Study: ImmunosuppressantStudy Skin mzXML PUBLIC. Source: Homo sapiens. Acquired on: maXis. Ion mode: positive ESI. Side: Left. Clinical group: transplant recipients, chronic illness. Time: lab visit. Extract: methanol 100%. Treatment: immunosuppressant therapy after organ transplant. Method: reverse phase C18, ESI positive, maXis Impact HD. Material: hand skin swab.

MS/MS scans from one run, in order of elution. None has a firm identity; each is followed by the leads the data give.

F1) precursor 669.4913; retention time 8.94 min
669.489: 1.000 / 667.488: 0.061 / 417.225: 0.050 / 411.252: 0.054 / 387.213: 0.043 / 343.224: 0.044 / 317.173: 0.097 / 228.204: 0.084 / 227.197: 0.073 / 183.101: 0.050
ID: Best ion formula, uncertain: C36H70NaO9+. Another ion of the same compound would help confirm this.

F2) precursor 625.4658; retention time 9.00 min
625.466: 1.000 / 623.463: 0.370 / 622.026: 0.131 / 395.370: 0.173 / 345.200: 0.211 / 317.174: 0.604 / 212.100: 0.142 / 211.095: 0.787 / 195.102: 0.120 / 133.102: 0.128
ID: Tentatively CCCCCCCCCCCC(=O)OCCOCCOCCOCCOCCOC(=O)CCCCCCCCCCC or a related isomer (C34H66O8, [M+Na]+). Another ion of the same compound would help confirm this. Estimated probability 0.59.

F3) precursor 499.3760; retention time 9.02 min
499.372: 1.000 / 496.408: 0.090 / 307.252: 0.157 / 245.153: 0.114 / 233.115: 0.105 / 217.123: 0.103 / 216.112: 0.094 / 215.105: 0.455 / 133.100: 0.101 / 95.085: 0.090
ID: Best ion formula, uncertain: C30H52NaO4+. This scan alone may not settle the call.

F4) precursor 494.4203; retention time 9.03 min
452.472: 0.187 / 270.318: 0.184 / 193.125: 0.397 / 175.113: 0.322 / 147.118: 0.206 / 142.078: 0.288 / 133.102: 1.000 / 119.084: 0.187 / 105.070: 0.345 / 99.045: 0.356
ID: Best ion formula, uncertain: C30H56NO4+. This scan alone may not settle the call.

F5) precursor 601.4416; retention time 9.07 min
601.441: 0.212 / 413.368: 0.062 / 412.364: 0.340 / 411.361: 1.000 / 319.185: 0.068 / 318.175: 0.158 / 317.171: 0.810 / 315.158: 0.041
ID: Best ion formula, uncertain: C37H61O6+. This scan alone may not settle the call. Some main peaks are unassigned, so the spectrum may be mixed.

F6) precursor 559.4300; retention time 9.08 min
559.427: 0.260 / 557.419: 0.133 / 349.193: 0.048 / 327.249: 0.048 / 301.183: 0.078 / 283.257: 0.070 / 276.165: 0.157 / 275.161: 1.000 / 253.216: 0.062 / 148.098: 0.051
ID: Best ion formula, uncertain: C33H60NaO5+. This scan alone may not settle the call. Estimated probability 0.73.

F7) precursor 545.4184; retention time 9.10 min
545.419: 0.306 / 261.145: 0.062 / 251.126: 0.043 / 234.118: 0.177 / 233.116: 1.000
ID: Best ion formula, uncertain: C34H57O5+. This scan alone may not settle the call.

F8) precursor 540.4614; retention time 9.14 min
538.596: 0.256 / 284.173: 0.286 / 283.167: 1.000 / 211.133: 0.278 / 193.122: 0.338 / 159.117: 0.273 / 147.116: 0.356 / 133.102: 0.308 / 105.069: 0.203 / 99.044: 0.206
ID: Low-mass fragments fit 159.117 C12H15+, 147.116 C11H15+, 133.102 C10H13+.

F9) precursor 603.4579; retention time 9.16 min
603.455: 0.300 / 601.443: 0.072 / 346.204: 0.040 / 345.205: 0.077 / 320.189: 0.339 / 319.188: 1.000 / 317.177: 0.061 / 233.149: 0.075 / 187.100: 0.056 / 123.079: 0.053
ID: Peaks explained: 345.205 C19H30NaO4+, 319.188 C17H28NaO4+, 123.079 C6H12NaO+. Best ion formula, uncertain: C35H64NaO6+. Estimated probability 0.56.
Chance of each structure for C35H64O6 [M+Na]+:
0.04 Longifolicin, CCCCCCCCCCCCCCC(O)C1CCC(C(O)CCC(O)CCCCCCCC2=CC(C)OC2=O)O1
0.04 Murisolin, CCCCCCCCCCCCC(O)C1CCC(C(O)CCCCCCCCCCC(O)CC2=CC(C)OC2=O)O1
0.03 Corossoline, CCCCCCCCCCCCC(O)C1CCC(C(O)CCCCC(O)CCCCCCCC2=CC(C)OC2=O)O1
0.89 other

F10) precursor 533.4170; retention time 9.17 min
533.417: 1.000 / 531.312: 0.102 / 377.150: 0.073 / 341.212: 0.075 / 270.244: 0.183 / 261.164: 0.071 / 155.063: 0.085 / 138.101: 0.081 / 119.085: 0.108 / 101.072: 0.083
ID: Low-mass fragments fit 119.085 C9H11+, 101.072 C4H9N2O+.

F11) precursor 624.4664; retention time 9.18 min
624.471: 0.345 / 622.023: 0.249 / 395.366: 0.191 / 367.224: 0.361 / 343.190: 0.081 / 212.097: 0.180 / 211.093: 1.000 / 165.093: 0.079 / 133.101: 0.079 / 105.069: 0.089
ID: Low-mass fragments fit 133.101 C10H13+.

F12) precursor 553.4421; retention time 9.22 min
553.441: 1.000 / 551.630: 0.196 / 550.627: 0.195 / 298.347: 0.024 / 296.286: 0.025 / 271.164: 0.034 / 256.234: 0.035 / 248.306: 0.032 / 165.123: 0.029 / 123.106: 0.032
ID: Low-mass fragments fit 165.123 C6H17N2O3+.

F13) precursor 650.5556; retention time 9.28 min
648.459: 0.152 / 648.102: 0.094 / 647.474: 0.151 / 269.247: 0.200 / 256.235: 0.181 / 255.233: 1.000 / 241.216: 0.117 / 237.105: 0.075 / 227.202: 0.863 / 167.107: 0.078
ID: Ranked ion formulas (unconfirmed): C36H76NO8+ 0.29.

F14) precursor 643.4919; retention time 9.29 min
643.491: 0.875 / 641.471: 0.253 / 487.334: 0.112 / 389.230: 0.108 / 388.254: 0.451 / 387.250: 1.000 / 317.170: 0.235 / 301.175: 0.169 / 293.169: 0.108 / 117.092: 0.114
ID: Low-mass fragments fit 117.092 C6H13O2+.

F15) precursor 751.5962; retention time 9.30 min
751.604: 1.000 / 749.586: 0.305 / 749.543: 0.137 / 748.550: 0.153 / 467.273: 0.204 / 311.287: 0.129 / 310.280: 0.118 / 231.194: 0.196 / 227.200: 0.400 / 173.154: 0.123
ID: Not annotated.

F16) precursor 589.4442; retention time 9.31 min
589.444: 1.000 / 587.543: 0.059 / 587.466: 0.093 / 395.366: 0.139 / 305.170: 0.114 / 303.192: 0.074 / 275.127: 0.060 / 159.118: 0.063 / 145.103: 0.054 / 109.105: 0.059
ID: Best ion formula, uncertain: C36H61O6+. This scan alone may not settle the call.

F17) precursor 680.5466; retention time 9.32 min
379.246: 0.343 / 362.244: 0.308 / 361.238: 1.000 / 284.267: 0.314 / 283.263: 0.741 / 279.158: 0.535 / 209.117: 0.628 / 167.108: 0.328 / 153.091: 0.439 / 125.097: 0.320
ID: Low-mass fragments fit 167.108 C10H15O2+, 125.097 C8H13O+.

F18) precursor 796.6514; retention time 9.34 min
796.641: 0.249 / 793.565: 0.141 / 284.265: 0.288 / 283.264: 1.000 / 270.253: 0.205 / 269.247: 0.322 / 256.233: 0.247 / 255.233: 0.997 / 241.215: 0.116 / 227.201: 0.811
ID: Unassigned.

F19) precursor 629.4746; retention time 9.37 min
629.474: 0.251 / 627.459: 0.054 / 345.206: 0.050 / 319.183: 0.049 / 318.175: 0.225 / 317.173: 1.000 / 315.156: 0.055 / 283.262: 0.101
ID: Best ion formula, uncertain: C37H66NaO6+. Another ion of the same compound would help confirm this. Estimated probability 0.63.

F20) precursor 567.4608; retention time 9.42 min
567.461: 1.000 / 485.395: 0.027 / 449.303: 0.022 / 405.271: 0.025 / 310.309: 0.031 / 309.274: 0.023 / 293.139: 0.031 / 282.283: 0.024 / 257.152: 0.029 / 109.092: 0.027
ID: Best ion formula, uncertain: C32H64NaO6+. Another ion of the same compound would help confirm this.

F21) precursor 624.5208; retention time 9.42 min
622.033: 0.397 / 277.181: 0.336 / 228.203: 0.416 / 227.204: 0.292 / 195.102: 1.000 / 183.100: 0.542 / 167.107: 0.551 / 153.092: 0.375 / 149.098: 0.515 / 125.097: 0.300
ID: Best ion formula, uncertain: C37H70NO6+. This scan alone may not settle the call.

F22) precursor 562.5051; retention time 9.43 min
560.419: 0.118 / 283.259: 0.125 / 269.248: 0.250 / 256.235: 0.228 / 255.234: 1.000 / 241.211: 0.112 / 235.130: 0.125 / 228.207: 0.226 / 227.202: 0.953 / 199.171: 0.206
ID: Best ion formula, uncertain: C32H68NO6+. This scan alone may not settle the call.

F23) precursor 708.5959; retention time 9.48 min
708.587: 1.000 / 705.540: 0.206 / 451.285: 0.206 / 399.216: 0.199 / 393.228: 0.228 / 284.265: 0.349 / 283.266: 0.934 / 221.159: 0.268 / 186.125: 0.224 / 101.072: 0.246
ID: Low-mass fragments fit 101.072 C4H9N2O+.

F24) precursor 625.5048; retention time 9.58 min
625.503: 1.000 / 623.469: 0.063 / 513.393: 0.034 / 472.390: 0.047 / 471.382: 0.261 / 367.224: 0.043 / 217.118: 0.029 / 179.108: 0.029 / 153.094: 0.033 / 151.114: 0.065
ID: Unassigned.

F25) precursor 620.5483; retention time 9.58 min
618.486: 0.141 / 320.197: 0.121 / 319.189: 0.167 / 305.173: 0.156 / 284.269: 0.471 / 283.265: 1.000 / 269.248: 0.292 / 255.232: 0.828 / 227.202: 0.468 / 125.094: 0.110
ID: No annotation.

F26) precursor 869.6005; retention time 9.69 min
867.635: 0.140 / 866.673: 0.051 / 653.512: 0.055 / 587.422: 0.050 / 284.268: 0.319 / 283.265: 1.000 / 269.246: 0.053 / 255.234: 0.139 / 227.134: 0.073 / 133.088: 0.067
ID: Fragment formulas: 283.265 C18H35O2+, 269.246 C17H33O2+. Tentatively the lipid PS 41:5 (C47H82NO10P, [M+NH4]+). Estimated probability 0.58.

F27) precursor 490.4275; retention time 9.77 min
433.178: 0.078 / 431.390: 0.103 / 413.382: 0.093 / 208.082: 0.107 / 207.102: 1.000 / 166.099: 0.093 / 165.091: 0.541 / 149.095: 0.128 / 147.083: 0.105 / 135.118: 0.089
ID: [M+NH4]+ of C31H52O3; probably alpha-TOCHOPHERYL ACETATE, CC(=O)Oc1c(C)c(C)c2c(c1C)CCC(C)(CCCC(C)CCCC(C)CCCC(C)C)O2 or a near isomer. This scan alone may not settle the call. Estimated probability 0.81.
Chance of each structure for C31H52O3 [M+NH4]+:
0.23 alpha-TOCHOPHERYL ACETATE, CC(=O)Oc1c(C)c(C)c2c(c1C)CCC(C)(CCCC(C)CCCC(C)CCCC(C)C)O2
0.09 CC(=O)Oc1c(C)c(C)c2c(c1C)CCC(C)(CCCCC(C)CCCC(C)CCC(C)C)O2
0.09 CCCCCCCCCCCCCCCCC1(C)CCc2c(C)c(OC(C)=O)c(C)c(C)c2O1
0.06 CCC(CCCC(C)CCCC(C)C)CCC1(C)CCc2c(C)c(OC(C)=O)c(C)c(C)c2O1
0.05 CCC(C)CCCC(C)CCCC(C)CCC1(C)CCc2c(C)c(OC(C)=O)c(C)c(C)c2O1
0.48 other

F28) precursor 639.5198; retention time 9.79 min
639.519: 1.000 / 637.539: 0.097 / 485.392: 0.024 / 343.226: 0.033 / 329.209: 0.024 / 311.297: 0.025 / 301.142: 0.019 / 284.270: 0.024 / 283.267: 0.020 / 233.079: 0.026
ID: No confident match or formula.

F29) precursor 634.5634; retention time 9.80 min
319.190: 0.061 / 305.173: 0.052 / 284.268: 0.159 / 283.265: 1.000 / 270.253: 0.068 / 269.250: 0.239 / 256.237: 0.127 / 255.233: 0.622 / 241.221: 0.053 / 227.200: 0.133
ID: Fragment formulas: 283.265 C18H35O2+, 255.233 C16H31O2+. Best ion formula, uncertain: C36H76NO7+. Estimated probability 0.66.
Chance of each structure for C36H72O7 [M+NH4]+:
0.42 CCCCCCCCCCCCCCCC(=O)OCCOCCOCCOCCOCCOCCCCCCCCCC
0.58 other

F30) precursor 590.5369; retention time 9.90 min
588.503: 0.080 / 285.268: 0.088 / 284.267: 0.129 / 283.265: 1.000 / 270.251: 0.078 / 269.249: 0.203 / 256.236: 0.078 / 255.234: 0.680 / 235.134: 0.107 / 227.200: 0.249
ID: Best ion formula, uncertain: C34H72NO6+. This scan alone may not settle the call. Estimated probability 0.76.
